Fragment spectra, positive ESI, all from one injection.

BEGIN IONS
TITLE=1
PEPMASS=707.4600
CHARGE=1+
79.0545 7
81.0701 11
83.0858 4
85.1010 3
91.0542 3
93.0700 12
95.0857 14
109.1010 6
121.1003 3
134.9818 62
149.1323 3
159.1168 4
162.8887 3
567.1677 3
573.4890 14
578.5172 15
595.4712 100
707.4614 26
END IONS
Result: Likely formula C38H69O8P ([M+Na]+, ion C38H69NaO8P+). Retention time: 6.9 min.

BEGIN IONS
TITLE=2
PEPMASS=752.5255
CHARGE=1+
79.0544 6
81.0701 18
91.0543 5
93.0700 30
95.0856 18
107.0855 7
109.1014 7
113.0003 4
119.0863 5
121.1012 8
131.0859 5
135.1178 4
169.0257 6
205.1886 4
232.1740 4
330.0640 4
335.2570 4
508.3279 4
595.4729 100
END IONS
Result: Likely formula C42H71O8P ([M+NH4]+, ion C42H75NO8P+). A better scan would help confirm this. Retention time: 6.9 min.

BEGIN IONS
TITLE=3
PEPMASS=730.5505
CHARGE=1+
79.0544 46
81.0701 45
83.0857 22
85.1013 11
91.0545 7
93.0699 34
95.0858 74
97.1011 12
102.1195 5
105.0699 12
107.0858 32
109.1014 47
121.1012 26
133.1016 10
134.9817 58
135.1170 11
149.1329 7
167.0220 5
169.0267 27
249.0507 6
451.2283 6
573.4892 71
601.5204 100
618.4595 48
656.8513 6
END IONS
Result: Formula candidates: C40H76NO10+ (score 0.15, explains 88%). By mass alone: 109.1014 C8H13+, 95.0858 C7H11+, 79.0544 C6H7+. Retention time: 7.0 min.

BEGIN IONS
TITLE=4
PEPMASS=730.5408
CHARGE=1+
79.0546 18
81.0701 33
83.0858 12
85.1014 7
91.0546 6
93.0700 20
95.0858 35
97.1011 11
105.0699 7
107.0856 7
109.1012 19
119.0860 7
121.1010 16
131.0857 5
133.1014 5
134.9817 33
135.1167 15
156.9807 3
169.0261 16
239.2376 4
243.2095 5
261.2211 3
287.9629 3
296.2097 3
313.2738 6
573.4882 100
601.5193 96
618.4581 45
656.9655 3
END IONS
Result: Best ion formula, uncertain: C40H77NO8P+. Retention time: 7.0 min.

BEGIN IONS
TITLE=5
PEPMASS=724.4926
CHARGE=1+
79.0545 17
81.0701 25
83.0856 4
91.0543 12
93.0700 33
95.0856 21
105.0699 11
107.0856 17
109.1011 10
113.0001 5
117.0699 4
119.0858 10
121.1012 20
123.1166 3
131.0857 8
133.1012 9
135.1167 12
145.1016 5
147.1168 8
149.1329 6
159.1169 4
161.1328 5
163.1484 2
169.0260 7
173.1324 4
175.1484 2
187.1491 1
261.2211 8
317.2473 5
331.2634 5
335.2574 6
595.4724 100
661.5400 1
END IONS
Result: Best ion formula, uncertain: C38H72NNaO8P+. Another ion of the same compound would help confirm this. Retention time: 7.0 min.

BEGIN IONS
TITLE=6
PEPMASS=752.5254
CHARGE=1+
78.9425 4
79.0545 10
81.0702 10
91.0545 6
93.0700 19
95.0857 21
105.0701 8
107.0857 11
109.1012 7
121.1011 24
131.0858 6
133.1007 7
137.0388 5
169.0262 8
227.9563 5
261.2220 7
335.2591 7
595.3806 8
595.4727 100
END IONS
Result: Likely formula C42H71O8P ([M+NH4]+, ion C42H75NO8P+). A better scan would help confirm this. Retention time: 7.0 min.

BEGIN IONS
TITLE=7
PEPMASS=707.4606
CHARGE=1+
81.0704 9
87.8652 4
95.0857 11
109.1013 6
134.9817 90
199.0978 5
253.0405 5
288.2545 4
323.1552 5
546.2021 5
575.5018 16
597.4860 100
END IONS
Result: Likely formula C38H69O8P ([M+Na]+, ion C38H69NaO8P+). Likely class: Glycerophospholipids. A better scan would help confirm this. Retention time: 7.0 min.
Structure candidates for C38H69O8P [M+Na]+, most likely first: CCC=CCC=CCC=CCCCCCCCC(=O)OC(COC(=O)CCCCCCCCCCCCCCC)COP(=O)(O)OC: 0.26; CCC=CCC=CCC=CCCCCCCCC(=O)OCC(COP(=O)(O)OC)OC(=O)CCCCCCCCCCCCCCC (in silico): 0.03; CCCCC=CCC=CCCCCCCCC(=O)OC(COC(=O)CCCCCCCC=CCCCCCCC)COP(=O)(O)OC: 0.03; not listed: 0.68

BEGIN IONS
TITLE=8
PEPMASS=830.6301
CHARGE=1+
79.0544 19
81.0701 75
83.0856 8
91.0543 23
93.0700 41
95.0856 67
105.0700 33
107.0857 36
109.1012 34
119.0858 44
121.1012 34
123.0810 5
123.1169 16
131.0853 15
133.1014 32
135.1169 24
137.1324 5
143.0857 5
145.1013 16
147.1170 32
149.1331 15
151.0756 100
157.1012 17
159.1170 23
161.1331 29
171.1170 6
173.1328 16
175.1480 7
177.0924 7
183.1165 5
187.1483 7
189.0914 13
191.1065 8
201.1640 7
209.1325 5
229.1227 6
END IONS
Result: By mass alone: 119.0858 C9H11+, 95.0856 C7H11+, 81.0701 C6H9+. Retention time: 7.1 min.

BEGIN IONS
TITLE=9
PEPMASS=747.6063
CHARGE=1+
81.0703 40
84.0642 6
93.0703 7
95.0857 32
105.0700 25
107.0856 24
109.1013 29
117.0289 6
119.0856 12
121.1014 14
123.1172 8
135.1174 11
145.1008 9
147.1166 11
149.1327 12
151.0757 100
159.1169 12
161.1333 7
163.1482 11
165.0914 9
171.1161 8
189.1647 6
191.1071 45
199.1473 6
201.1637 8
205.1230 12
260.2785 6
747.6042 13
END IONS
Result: Formula candidates: C46H84O5P+ (score 0.26, explains 97%). By mass alone: 109.1013 C8H13+, 95.0857 C7H11+, 81.0703 C6H9+. Retention time: 7.1 min.

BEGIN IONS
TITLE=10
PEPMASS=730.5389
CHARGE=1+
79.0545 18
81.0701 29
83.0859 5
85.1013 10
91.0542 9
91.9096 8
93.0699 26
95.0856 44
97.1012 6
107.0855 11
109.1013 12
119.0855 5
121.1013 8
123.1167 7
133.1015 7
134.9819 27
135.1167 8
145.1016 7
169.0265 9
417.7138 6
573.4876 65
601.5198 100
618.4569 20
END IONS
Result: Best ion formula, uncertain: C40H77NO8P+. Retention time: 7.1 min.

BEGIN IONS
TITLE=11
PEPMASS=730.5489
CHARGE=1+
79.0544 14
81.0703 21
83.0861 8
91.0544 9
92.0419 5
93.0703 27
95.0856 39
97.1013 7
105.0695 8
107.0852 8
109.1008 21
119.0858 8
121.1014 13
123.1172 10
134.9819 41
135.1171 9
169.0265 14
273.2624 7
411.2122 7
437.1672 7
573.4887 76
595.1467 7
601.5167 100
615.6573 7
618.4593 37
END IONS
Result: By mass alone: 95.0856 C7H11+, 93.0703 C7H9+, 81.0703 C6H9+. Retention time: 7.1 min.

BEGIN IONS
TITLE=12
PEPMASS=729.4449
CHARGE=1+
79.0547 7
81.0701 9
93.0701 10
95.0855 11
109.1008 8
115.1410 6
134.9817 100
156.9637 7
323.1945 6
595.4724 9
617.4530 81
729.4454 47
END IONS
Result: By mass alone: 95.0855 C7H11+, 93.0701 C7H9+, 81.0701 C6H9+. Retention time: 7.1 min.

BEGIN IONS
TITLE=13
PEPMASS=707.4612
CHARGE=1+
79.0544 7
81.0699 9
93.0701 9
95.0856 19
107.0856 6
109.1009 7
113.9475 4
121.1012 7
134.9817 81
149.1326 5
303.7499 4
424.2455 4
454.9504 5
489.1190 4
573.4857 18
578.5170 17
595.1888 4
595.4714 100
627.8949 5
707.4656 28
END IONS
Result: Likely formula C38H69O8P ([M+Na]+, ion C38H69NaO8P+). Likely class: Glycerophospholipids. Retention time: 7.1 min.
Structure candidates for C38H69O8P [M+Na]+, most likely first: CCC=CCC=CCC=CCCCCCCCC(=O)OC(COC(=O)CCCCCCCCCCCCCCC)COP(=O)(O)OC: 0.30; CCC=CCC=CCC=CCCCCCCCC(=O)OCC(COP(=O)(O)OC)OC(=O)CCCCCCCCCCCCCCC (in silico): 0.04; CCCCC=CCC=CCCCCCCCC(=O)OC(COC(=O)CCCCCCCC=CCCCCCCC)COP(=O)(O)OC: 0.03; not listed: 0.63

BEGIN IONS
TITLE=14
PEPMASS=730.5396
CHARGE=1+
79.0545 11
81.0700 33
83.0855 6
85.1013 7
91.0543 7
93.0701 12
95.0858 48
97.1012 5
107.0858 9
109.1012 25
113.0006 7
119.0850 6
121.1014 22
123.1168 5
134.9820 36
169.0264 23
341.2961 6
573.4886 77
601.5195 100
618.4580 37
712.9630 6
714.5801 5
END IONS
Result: Best ion formula, uncertain: C40H77NO8P+. Retention time: 7.1 min.

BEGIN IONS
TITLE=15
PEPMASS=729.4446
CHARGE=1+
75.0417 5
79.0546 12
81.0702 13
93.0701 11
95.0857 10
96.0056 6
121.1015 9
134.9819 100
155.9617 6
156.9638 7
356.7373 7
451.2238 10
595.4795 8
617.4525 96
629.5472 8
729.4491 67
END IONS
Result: Tentatively CCC=CCC=CCC=CCCCCCCCC(=O)OCC(COP(=O)(O)OC)OC(=O)CCCCCCCC=CCC=CCC=CCC or a related isomer (C40H67O8P, [M+Na]+). Another ion of the same compound would help confirm this. Retention time: 7.2 min.

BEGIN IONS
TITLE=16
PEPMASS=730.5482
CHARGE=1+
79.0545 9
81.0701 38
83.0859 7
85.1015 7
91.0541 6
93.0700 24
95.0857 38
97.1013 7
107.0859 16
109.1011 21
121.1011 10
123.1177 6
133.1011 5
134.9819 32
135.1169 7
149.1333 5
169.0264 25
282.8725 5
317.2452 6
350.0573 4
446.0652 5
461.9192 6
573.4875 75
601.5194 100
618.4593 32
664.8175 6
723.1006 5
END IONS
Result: By mass alone: 95.0857 C7H11+, 93.0700 C7H9+, 81.0701 C6H9+. Retention time: 7.2 min.

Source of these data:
Species: Cucumis melo (melon)
Mass spectrometer: Q Exactive
Study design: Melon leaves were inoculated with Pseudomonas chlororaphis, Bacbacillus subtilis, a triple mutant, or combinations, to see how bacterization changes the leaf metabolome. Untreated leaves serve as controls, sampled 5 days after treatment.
Material: leaves
Treatment: Bacillus subtilis 3610 alone
Time: 5 days
Title: bacterized leaves
